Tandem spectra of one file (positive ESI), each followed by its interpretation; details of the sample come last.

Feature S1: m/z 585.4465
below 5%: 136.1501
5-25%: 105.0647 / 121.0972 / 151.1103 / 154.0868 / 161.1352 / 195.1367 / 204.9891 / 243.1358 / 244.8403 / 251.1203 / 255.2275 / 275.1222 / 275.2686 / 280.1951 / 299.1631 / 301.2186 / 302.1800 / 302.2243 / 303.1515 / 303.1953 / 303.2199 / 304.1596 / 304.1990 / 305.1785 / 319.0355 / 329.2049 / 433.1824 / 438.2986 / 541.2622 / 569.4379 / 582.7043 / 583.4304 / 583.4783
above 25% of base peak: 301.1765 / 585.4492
Tentative composition C37H61O5+. A better scan would help confirm this. Some main peaks are unassigned, so the spectrum may be mixed. RT = 11.1 min

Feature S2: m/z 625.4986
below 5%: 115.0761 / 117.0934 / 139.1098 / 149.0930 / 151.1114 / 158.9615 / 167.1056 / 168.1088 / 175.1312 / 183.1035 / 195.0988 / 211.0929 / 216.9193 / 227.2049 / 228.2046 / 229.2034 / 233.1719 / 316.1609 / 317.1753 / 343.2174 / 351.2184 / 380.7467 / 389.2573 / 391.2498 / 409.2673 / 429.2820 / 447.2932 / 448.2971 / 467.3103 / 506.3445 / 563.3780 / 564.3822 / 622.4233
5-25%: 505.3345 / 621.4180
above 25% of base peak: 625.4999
Tentative composition C35H70NaO7+. Another ion of the same compound would help confirm this. RT = 11.6 min

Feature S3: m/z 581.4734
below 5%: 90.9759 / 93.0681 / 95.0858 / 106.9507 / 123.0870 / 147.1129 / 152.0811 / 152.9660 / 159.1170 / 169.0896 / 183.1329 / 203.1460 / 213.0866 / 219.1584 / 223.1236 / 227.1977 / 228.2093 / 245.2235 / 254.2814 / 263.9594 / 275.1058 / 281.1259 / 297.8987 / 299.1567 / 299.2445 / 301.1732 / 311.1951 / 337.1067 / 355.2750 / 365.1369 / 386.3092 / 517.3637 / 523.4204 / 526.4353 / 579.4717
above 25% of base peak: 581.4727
Tentative composition C33H66NaO6+. Another ion of the same compound would help confirm this. RT = 11.5 min

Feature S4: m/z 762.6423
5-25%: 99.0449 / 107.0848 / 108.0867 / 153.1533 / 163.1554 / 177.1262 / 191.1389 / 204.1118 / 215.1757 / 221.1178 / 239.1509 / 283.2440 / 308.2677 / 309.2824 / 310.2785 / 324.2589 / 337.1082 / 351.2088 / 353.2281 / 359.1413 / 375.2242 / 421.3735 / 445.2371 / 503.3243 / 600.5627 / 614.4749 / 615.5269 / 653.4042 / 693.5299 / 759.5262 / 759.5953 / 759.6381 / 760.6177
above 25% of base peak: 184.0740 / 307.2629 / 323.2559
Fragments with one fitting formula: 163.1554 C6H19N4O+, 107.0848 C8H11+. RT = 11.1 min

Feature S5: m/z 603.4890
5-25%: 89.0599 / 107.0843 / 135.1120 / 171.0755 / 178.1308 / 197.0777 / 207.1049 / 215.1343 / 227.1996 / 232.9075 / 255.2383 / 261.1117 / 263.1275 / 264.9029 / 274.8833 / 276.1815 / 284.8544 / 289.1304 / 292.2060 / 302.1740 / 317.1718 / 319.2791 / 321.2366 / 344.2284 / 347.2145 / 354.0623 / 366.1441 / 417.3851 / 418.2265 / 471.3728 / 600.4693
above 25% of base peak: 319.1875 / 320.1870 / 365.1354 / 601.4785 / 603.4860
Fragments with one fitting formula: 171.0755 C7H11N2O3+, 135.1120 C5H15N2O2+, 89.0599 C4H9O2+. RT = 11.5 min

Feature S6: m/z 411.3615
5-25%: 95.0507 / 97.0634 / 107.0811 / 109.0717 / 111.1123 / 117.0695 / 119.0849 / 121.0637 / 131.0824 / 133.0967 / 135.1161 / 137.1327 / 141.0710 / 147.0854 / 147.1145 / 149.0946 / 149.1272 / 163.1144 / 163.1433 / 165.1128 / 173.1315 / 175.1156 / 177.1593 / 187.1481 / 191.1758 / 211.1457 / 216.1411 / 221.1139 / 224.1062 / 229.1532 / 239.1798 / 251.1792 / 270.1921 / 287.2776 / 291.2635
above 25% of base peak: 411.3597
Tentative composition C29H47O+. RT = 11.7 min

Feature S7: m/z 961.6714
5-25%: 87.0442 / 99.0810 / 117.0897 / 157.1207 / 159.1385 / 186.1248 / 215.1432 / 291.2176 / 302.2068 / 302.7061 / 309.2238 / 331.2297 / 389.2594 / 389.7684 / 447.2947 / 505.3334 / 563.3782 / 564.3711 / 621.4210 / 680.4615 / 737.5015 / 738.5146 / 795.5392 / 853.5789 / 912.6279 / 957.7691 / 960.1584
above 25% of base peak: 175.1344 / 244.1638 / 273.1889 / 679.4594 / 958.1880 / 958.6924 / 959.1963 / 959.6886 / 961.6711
Fragments with one fitting formula: 99.0810 C6H11O+, 87.0442 C4H7O2+. RT = 11.7 min

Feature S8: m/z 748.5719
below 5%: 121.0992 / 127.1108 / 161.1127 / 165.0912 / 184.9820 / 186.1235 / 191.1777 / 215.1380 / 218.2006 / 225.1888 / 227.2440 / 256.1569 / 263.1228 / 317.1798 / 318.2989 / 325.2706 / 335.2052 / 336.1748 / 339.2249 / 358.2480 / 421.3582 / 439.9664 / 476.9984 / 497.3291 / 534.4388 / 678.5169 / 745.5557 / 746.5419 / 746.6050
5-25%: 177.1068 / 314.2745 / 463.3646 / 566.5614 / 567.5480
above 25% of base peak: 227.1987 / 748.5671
Tentative composition C42H79NNaO8+. Another ion of the same compound would help confirm this. RT = 11.3 min

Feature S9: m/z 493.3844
below 5%: 162.9989 / 196.9702 / 203.1740 / 211.1395 / 215.0918 / 223.1323 [C13H19O3+] / 242.0440 / 270.1406 / 271.1369 / 279.0861 / 381.1203 / 383.2191 / 383.2645
5-25%: 269.1351 [C12H22NaO5+] / 382.2663
above 25% of base peak: 381.2610 [C20H38NaO5+] / 493.3841 [C28H54NaO5+ (precursor)]
Likely formula C28H54O5 ([M+Na]+, ion C28H54NaO5+). (p = 0.83). RT = 11.2 min.
Chance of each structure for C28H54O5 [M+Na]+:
- 2-ethylhexyl 6-[6-(2-ethylhexoxy)-6-oxohexoxy]hexanoate, CCCCC(CC)COC(=O)CCCCCOCCCCCC(=O)OCC(CC)CCCC: 0.21
- CCCCC(CC)COC(=O)CC(OCC(CC)CCCC)C(=O)OCC(CC)CCCC (in silico): 0.03
- not listed: 0.76

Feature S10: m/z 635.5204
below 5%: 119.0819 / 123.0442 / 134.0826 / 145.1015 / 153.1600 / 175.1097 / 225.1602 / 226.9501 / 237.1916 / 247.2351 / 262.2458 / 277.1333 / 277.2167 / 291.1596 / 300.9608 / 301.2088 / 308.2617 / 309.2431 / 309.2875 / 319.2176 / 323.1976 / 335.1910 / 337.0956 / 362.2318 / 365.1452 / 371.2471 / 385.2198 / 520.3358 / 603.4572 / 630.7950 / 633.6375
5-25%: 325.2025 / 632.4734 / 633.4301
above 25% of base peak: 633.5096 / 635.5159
Fragments with one fitting formula: 145.1015 C11H13+, 123.0442 C7H7O2+. RT = 11.4 min

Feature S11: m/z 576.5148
below 5%: 111.0229 / 133.1005 [C10H13+] / 147.1142 / 289.1792 / 331.3008 / 365.1807 / 365.2262 / 478.4234 [C30H56NO3+] / 574.3998
5-25%: 93.0683 / 137.0928 / 143.0822 / 162.9973 / 167.0713 / 189.1581 / 210.1356 / 227.1478 / 227.2851 / 228.2039 / 229.2070 / 245.2261 [C18H29+] / 254.2550 / 261.1053 / 261.1480 / 291.1910 / 319.2245 / 321.2356 / 337.1082 / 338.1090 / 339.2513 / 340.1036 / 365.1332 / 366.1460 / 517.3646 / 574.4801
above 25% of base peak: 227.1990 [C14H27O2+]
Likely formula C33H66O6 ([M+NH4]+, ion C33H70NO6+). A better scan would help confirm this. (p = 0.75). RT = 11.5 min.
Chance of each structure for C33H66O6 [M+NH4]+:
- 2-[2-[2-(2-tridecoxyethoxy)ethoxy]ethoxy]ethyl dodecanoate, CCCCCCCCCCCCCOCCOCCOCCOCCOC(=O)CCCCCCCCCCC: 0.39
- not listed: 0.61

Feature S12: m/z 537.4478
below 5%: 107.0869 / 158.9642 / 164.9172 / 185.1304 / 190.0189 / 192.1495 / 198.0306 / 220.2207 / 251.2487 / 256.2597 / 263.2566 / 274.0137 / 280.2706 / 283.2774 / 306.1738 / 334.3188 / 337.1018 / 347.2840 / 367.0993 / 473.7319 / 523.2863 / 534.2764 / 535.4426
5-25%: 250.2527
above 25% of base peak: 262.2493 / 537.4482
The ion is C31H62NaO5+. Another ion of the same compound would help confirm this. RT = 11.7 min

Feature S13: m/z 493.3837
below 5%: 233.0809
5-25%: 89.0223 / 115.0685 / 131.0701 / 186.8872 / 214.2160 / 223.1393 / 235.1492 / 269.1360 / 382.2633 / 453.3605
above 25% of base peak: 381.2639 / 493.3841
Tentative composition C28H54NaO5+. A better scan would help confirm this. RT = 11.2 min

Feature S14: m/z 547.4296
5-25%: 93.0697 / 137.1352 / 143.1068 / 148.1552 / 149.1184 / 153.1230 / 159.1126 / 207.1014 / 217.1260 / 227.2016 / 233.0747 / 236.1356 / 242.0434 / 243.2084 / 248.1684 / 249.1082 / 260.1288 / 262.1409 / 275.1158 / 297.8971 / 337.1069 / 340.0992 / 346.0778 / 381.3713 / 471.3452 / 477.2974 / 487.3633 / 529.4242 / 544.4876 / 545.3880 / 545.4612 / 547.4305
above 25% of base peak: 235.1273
Fragments with one fitting formula: 159.1126 C7H15N2O2+, 148.1552 C5H18N5+, 143.1068 C8H15O2+, 93.0697 C7H9+. RT = 11.4 min

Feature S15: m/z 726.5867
below 5%: 121.1030 / 136.0869 / 169.0809 / 210.1109 / 217.0366 / 250.2501 / 295.1823 / 299.2175 / 369.2569 / 436.3342 / 443.2362 / 443.2823 / 493.3996 / 516.5189 / 517.5269 / 529.5202 / 531.5322 / 548.5302 / 652.5851 / 659.4529 / 709.5801 / 723.6602
5-25%: 163.0742 [C10H11O2+] / 280.2625 [C18H34NO+] / 281.2662 / 417.2206 / 442.3093 / 445.2534 / 528.5168 / 546.5206 [C36H68NO2+] / 547.5210 / 708.5820
above 25% of base peak: 262.2520 [C18H32N+] / 263.2552 / 723.5726 / 724.5742
Likely the lipid HexCer 36:2;O2 (C42H79NO8, [M+H]+). (p = 0.90). RT = 11.3 min

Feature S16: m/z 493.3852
below 5%: 223.1293
5-25%: 270.1399 / 382.2631
above 25% of base peak: 269.1334 / 381.2606 [C20H38NaO5+] / 493.3865 [C28H54NaO5+ (precursor)]
Likely formula C28H54O5 ([M+Na]+, ion C28H54NaO5+). A better scan would help confirm this. (p = 0.84). RT = 11.2 min

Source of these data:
Species: Homo sapiens
MS platform: maXis
Study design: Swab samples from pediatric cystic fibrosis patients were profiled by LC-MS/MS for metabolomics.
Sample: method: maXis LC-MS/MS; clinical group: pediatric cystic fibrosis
Study: Pediatric CF samples
Keywords: Cystic fibrosis, pediatric
Repository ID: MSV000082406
